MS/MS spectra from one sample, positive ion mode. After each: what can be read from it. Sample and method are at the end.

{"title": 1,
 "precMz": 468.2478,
 "data": [[72.0813,7,"C4H10N+"],[145.0269,29,"C9H5O2+"],[146.0271,4],[147.0428,42,"C9H7O2+"],[148.0471,7],[177.0537,100,"C10H9O3+"],[178.0582,14],[204.1015,57,"C12H14NO2+"],[205.1056,8],[221.1275,5,"C12H17N2O2+"],[233.1256,4,"C13H17N2O2+"],[234.1117,28,"C13H16NO3+"],[251.1361,8,"C13H19N2O3+"],[275.1762,19],[276.1803,5],[292.2004,32,"C16H26N3O2+"],[293.2085,8],[304.1990,7,"C17H26N3O2+"],[305.1844,13,"C17H25N2O3+"],[322.2126,30],[323.2111,5,"C21H27N2O+"],[468.2445,17,"C26H34N3O5+ (precursor)"]]}
-> [M+H]+ of C26H33N3O5; a weak lead is COc1cc(C=CC(=O)NCCCCN(CCCN)C(=O)C=Cc2ccc(O)cc2)ccc1O or something close to it. Confidence 0.53. RT 3.4 min.
Chance of each structure for C26H33N3O5 [M+H]+: COc1cc(C=CC(=O)NCCCCN(CCCN)C(=O)C=Cc2ccc(O)cc2)ccc1O (12%); COc1cc(C=CC(=O)NCCCCNCCCNC(=O)C=Cc2ccc(O)cc2)ccc1O (11%); COc1cc(C=CC(=O)N(CCCCN)CCCNC(=O)C=Cc2ccc(O)cc2)ccc1O (10%); COc1cc(C=CC(=O)NCCCNCCCCNC(=O)C=Cc2ccc(O)cc2)ccc1O (5%); other (62%)

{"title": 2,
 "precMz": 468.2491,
 "data": [[117.0316,4],[119.0480,6,"C8H7O+"],[145.0274,27,"C9H5O2+"],[146.0306,3],[147.0434,51,"C9H7O2+"],[148.0469,5],[149.0593,4],[177.0539,100,"C10H9O3+"],[178.0568,13],[204.1009,37,"C12H14NO2+"],[205.1041,4],[221.1278,4],[234.1116,45,"C13H16NO3+"],[235.1146,6],[251.1388,4,"C13H19N2O3+"],[275.1742,10,"C16H23N2O2+"],[292.2011,24,"C16H26N3O2+"],[293.2041,5],[305.1855,10],[322.2119,28],[323.2148,6],[468.2480,12,"C26H34N3O5+ (precursor)"]]}
-> [M+H]+ of C26H33N3O5; a weak lead is COc1cc(C=CC(=O)NCCCCN(CCCN)C(=O)C=Cc2ccc(O)cc2)ccc1O or something close to it. Confidence 0.53. RT 3.5 min.
Chance of each structure for C26H33N3O5 [M+H]+: COc1cc(C=CC(=O)NCCCCN(CCCN)C(=O)C=Cc2ccc(O)cc2)ccc1O (12%); COc1cc(C=CC(=O)NCCCCNCCCNC(=O)C=Cc2ccc(O)cc2)ccc1O (11%); COc1cc(C=CC(=O)N(CCCCN)CCCNC(=O)C=Cc2ccc(O)cc2)ccc1O (10%); COc1cc(C=CC(=O)NCCCNCCCCNC(=O)C=Cc2ccc(O)cc2)ccc1O (5%); other (62%)

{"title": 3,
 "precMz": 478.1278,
 "data": [[84.0445,5,"C4H6NO+"],[120.0800,4,"C8H10N+"],[173.0591,4,"C11H9O2+"],[187.1426,10],[197.0829,6,"C7H17O4S+"],[200.0691,19],[203.0151,7,"C11H7O2S+"],[228.0468,87],[229.0314,77],[230.0344,15],[230.0624,24],[231.0319,6,"C9H11O5S+"],[231.0658,4],[246.0579,24],[247.0623,4],[257.0251,4],[285.0697,8],[331.0741,100,"C16H15N2O4S+"],[332.0760,21],[333.0680,4],[403.0956,10,"C19H19N2O6S+ (C2H5NO2 lost)"],[475.3252,6]]}
-> [M+H]+ of C21H23N3O8S; a weak lead is CC1=C(SCC(NC(=O)CCC(N)C(=O)O)C(=O)NCC(=O)O)C(=O)c2ccccc2C1=O or something close to it. Class: Carboxylic acids and derivatives. Confidence 0.52. RT 3.6 min.
Chance of each structure for C21H23N3O8S [M+H]+: CC1=C(SCC(NC(=O)CCC(N)C(=O)O)C(=O)NCC(=O)O)C(=O)c2ccccc2C1=O (41%); CC1=C(SCC(NC(=O)C(N)CCC(=O)O)C(=O)NCC(=O)O)C(=O)c2ccccc2C1=O (14%); NC(CCC(=O)NC(CSCC1=CC(=O)c2ccccc2C1=O)C(=O)NCC(=O)O)C(=O)O (in silico) (3%); other (42%)

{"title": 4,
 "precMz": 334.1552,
 "data": [[98.9876,4],[128.0499,4],[130.0649,100,"C9H8N+"],[131.0646,7],[144.0789,53,"C10H10N+"],[145.0851,3],[146.0580,15,"C9H8NO+"],[188.0704,13,"C11H10NO2+"],[217.0950,4,"C12H13N2O2+"],[257.1078,20,"C18H13N2+ (C2H7NO2 lost)"],[258.1074,5],[259.1206,5,"C18H15N2+ (C2H5NO2 lost)"],[332.2134,8]]}
-> [M+H]+ of C20H19N3O2; best candidate, uncertain: O=C(O)C(Cc1c[nH]c2ccccc12)NCc1c[nH]c2ccccc12. Class: Indoles and derivatives. Confidence 0.65. RT 3.9 min.
Chance of each structure for C20H19N3O2 [M+H]+: O=C(O)C(Cc1c[nH]c2ccccc12)NCc1c[nH]c2ccccc12 (65%); other (35%)

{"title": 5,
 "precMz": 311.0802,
 "data": [[92.0492,21,"C6H6N+"],[108.0437,42,"C6H6NO+"],[127.0489,4,"C5H7N2O2+"],[141.0526,4],[154.0600,11,"C6H8N3O2+"],[155.0674,7],[156.0105,37,"C6H6NO2S+"],[156.0757,100,"C6H10N3O2+"],[157.0784,6],[173.0574,9],[218.0218,9,"C6H8N3O4S+ (C6H7N lost)"],[230.0795,5],[245.1026,11,"C12H13N4O2+ (H2O2S lost)"],[311.0798,15,"C12H15N4O4S+ (precursor)"]]}
-> Likely Sulfadimethoxine, COc1cc(NS(=O)(=O)c2ccc(N)cc2)nc(OC)n1 (C12H14N4O4S, [M+H]+). Class: Benzene and substituted derivatives. Confidence 0.79. RT 4.0 min.
Chance of each structure for C12H14N4O4S [M+H]+: Sulfadimethoxine, COc1cc(NS(=O)(=O)c2ccc(N)cc2)nc(OC)n1 (79%); sulphamoprine, COc1cc(OC)nc(NS(=O)(=O)c2ccc(N)cc2)n1 (9%); Sulfadoxine, COc1ncnc(NS(=O)(=O)c2ccc(N)cc2)c1OC (5%); other (7%)

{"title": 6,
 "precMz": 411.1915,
 "data": [[117.0326,10,"C8H5O+"],[119.0479,4],[145.0276,53,"C9H5O2+"],[146.0299,6],[147.0430,46,"C9H7O2+ coumaroyl acylium"],[148.0455,5],[149.0582,6,"C9H9O2+"],[177.0537,100,"C10H9O3+ feruloyl acylium"],[178.0561,15],[218.1145,7],[235.1433,14,"C13H19N2O2+"],[265.1532,6,"C14H21N2O3+"]]}
-> Likely COc1cc(C=CC(=O)NCCCCNC(=O)C=Cc2ccc(O)cc2)ccc1O (C23H26N2O5, [M+H]+). Confidence 0.73. RT 4.0 min.
Chance of each structure for C23H26N2O5 [M+H]+: COc1cc(C=CC(=O)NCCCCNC(=O)C=Cc2ccc(O)cc2)ccc1O (73%); Coumaroyl feruloylputrescine, COc1cc(C=CC(=O)N(CCCCN)C(=O)C=Cc2ccc(O)cc2)ccc1O (4%); other (23%)

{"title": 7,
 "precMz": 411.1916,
 "data": [[117.0330,5,"C8H5O+"],[119.0488,7,"C8H7O+"],[145.0278,38,"C9H5O2+"],[146.0336,5],[147.0432,49,"C9H7O2+ coumaroyl acylium"],[148.0476,4],[149.0570,5],[177.0533,100,"C10H9O3+ feruloyl acylium"],[178.0580,14],[235.1435,8,"C13H19N2O2+"],[265.1531,8,"C14H21N2O3+"]]}
-> Likely COc1cc(C=CC(=O)NCCCCNC(=O)C=Cc2ccc(O)cc2)ccc1O (C23H26N2O5, [M+H]+). Confidence 0.72. RT 4.1 min.
Chance of each structure for C23H26N2O5 [M+H]+: COc1cc(C=CC(=O)NCCCCNC(=O)C=Cc2ccc(O)cc2)ccc1O (72%); Coumaroyl feruloylputrescine, COc1cc(C=CC(=O)N(CCCCN)C(=O)C=Cc2ccc(O)cc2)ccc1O (4%); other (24%)

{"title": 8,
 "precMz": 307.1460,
 "data": [[91.0537,7,"C7H7+"],[98.9876,4],[119.0492,33,"C8H7O+"],[121.0272,8,"C7H5O2+"],[139.0055,5],[144.0793,15,"C10H10N+"],[147.0432,100,"C9H7O2+"],[251.1244,6],[305.1527,6]]}
-> [M+H]+ of C19H18N2O2; best candidate, uncertain: O=C(C=Cc1ccc(O)cc1)NCCc1c[nH]c2ccccc12. Class: Indoles and derivatives. Confidence 0.55. RT 4.8 min.
Chance of each structure for C19H18N2O2 [M+H]+: O=C(C=Cc1ccc(O)cc1)NCCc1c[nH]c2ccccc12 (55%); O=C(C=Cc1ccc(O)cc1)NCCc1cc2ccccc2[nH]1 (3%); other (42%)

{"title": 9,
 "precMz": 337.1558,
 "data": [[89.0401,7],[117.0331,23,"C8H5O+"],[123.0790,5,"C8H11O+"],[144.0813,15,"C10H10N+"],[145.0276,65,"C9H5O2+"],[146.0329,7],[149.0596,12,"C9H9O2+"],[177.0532,100,"C10H9O3+ feruloyl acylium"],[178.0542,7],[209.0780,4],[279.1529,3],[335.1840,5]]}
-> Likely COc1cc(C=CC(=O)NCCc2c[nH]c3ccccc23)ccc1O (C20H20N2O3, [M+H]+). Confidence 0.74. RT 4.9 min.
Chance of each structure for C20H20N2O3 [M+H]+: COc1cc(C=CC(=O)NCCc2c[nH]c3ccccc23)ccc1O (74%); other (26%)

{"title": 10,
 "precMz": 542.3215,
 "data": [[86.0950,5,"C5H12N+"],[95.0843,5],[146.9808,100,"C2H5NaO4P+"],[337.2740,63,"C21H37O3+"],[338.2757,15],[359.2558,6],[483.2465,74,"C23H41NaO7P+ (C3H9N lost)"],[484.2494,16],[485.2531,3],[542.3195,24,"C26H50NNaO7P+ (precursor)"]]}
-> C26H50NNaO7P+; most likely C26H50NO7P as [M+Na]+. No structure assigned. Confidence 0.99. RT 6.3 min.

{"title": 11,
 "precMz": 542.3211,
 "data": [[86.0963,10,"C5H12N+"],[91.0550,7,"C7H7+"],[93.0701,6,"C7H9+"],[95.0860,8,"C7H11+"],[104.1075,7,"C5H14NO+"],[123.0394,12,"C5H8NaO2+"],[137.0559,10,"C6H10NaO2+"],[140.0700,6,"C7H10NO2+"],[146.9807,100,"C2H5NaO4P+"],[179.1046,8],[197.0793,7],[200.9486,9],[211.0918,7,"C9H16NaO4+"],[223.0938,15],[235.1269,9,"C12H20NaO3+"],[295.1516,10],[337.2730,44],[338.2761,15],[373.1819,6],[483.2469,60,"C23H41NaO7P+ (C3H9N lost)"],[484.2465,7],[542.3229,19,"C26H50NNaO7P+ (precursor)"]]}
-> C26H50NNaO7P+; most likely C26H50NO7P as [M+Na]+. No structure assigned. Confidence 0.94. RT 6.3 min.

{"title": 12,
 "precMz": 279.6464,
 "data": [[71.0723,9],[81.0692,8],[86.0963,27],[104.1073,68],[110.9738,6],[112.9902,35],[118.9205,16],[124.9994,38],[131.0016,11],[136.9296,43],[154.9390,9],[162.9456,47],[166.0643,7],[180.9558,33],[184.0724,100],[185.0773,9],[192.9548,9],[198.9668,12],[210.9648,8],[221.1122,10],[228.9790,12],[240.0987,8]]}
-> No confident formula. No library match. RT 6.4 min.

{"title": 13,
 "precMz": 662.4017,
 "data": [[111.0436,3,"C6H7O2+"],[123.0413,12,"C5H8NaO2+"],[137.0555,4],[158.9696,4],[181.0813,3],[211.0929,3],[253.1111,3],[281.1029,3],[336.1766,6],[369.1920,3,"C19H29O7+"],[449.2519,3],[549.3152,4],[662.3986,100,"C33H57N3NaO9+ (precursor)"]]}
-> [M+Na]+ of C33H57N3O9; a weak lead is Enniatin B, CC(C)C1OC(=O)C(C(C)C)N(C)C(=O)C(C(C)C)OC(=O)C(C(C)C)N(C)C(=O)C(C(C)C)OC(=O)C(C(C)C)N(C)C1=O or something close to it. Confidence 0.56. RT 7.4 min.
Chance of each structure for C33H57N3O9 [M+Na]+: Enniatin B, CC(C)C1OC(=O)C(C(C)C)N(C)C(=O)C(C(C)C)OC(=O)C(C(C)C)N(C)C(=O)C(C(C)C)OC(=O)C(C(C)C)N(C)C1=O (34%); other (66%)

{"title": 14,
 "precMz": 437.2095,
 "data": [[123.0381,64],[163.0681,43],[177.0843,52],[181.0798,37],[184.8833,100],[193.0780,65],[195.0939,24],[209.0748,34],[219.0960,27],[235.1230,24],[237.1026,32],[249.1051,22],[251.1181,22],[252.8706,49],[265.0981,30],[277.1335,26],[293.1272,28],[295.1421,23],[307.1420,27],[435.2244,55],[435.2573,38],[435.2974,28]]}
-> No confident formula. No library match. RT 9.9 min.

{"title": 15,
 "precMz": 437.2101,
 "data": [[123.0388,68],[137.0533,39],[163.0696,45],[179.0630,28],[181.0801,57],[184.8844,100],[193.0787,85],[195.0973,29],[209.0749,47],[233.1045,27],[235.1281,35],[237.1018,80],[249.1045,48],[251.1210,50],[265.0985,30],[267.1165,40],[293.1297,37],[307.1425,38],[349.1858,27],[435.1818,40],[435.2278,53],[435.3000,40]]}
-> No confident formula. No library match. RT 10.2 min.

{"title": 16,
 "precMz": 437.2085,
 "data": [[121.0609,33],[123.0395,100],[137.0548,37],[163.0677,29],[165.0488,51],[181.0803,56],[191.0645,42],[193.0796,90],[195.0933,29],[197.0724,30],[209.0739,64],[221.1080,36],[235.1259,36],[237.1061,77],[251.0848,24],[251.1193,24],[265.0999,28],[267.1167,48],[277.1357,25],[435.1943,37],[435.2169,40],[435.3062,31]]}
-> Formula candidates: C22H33N2O5S+ (87% of fragment height). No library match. RT 10.6 min.

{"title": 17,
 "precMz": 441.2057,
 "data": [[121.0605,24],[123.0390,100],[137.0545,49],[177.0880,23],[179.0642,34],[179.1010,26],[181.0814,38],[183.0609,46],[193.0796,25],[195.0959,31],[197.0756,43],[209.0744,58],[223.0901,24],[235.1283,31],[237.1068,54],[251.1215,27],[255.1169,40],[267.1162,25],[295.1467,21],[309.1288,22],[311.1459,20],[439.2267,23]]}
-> The ion is C20H34NaO9+. A better scan would help confirm this. Much of the strong signal is not assigned to this ion. RT 11.4 min.

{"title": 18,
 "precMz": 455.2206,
 "data": [[123.0403,100,"C5H8NaO2+"],[137.0558,34,"C6H10NaO2+"],[165.0505,22,"C7H10NaO3+"],[177.0861,18,"C9H14NaO2+"],[179.0653,19,"C8H12NaO3+"],[181.0820,57,"C8H14NaO3+"],[183.0613,25,"C7H12NaO4+"],[193.0810,31,"C9H14NaO3+"],[195.0971,34,"C9H16NaO3+"],[197.0759,25,"C8H14NaO4+"],[209.0749,55],[211.0921,17,"C9H16NaO4+"],[235.1269,29,"C12H20NaO3+"],[237.1068,40,"C11H18NaO4+"],[251.1244,29],[255.1180,23,"C11H20NaO5+"],[267.1160,31,"C12H20NaO5+"],[295.1482,27,"C14H24NaO5+"],[323.1391,17],[325.1566,22],[453.2011,19],[455.2145,17]]}
-> Best ion formula, uncertain: C21H36NaO9+. A better scan would help confirm this. Confidence 0.61. RT 11.4 min.

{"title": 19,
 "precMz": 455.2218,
 "data": [[121.0615,17,"C6H10NaO+"],[123.0397,100,"C5H8NaO2+"],[137.0554,34,"C6H10NaO2+"],[177.0862,16,"C9H14NaO2+"],[179.0665,22,"C8H12NaO3+"],[181.0829,37,"C8H14NaO3+"],[183.0588,16],[193.0805,33,"C9H14NaO3+"],[195.0979,23,"C9H16NaO3+"],[197.0748,26],[209.0752,37,"C9H14NaO4+"],[221.1126,18,"C11H18NaO3+"],[223.0913,25,"C10H16NaO4+"],[237.1076,36,"C11H18NaO4+"],[239.0880,16],[251.1242,33],[253.1035,16],[255.1160,32],[267.1170,50,"C12H20NaO5+"],[453.2067,16],[453.2422,18],[455.2265,22,"C21H36NaO9+ (precursor)"]]}
-> C21H36NaO9+; most likely C21H36O9 as [M+Na]+. No structure assigned. A better scan would help confirm this. Confidence 0.76. RT 11.5 min.

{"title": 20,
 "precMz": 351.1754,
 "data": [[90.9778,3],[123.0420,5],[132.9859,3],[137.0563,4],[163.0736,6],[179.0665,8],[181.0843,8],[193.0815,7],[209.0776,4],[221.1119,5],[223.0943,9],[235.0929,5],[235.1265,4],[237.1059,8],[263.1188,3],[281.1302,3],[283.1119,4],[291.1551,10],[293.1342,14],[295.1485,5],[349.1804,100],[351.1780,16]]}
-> Best ion formula, uncertain: C17H28NaO6+. This spectrum alone may not be enough to confirm it. Much of the strong signal is not assigned to this ion. RT 11.7 min.

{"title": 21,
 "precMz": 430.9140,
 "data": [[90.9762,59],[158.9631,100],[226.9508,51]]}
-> Reads as inorganic or metal-containing ion. Confidence 0.80. RT 12.2 min.

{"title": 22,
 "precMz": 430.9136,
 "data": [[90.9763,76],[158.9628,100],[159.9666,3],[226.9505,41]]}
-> Reads as inorganic or metal-containing ion. Confidence 0.80. RT 12.2 min.

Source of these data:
Organism: Mus musculus
Instrument: maXis
Preparation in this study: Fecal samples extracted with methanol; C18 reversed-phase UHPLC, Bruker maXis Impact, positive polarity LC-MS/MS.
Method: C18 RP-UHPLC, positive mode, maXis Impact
Material: feces
Extract: methanol
Dataset: SEED Mouse Fecal
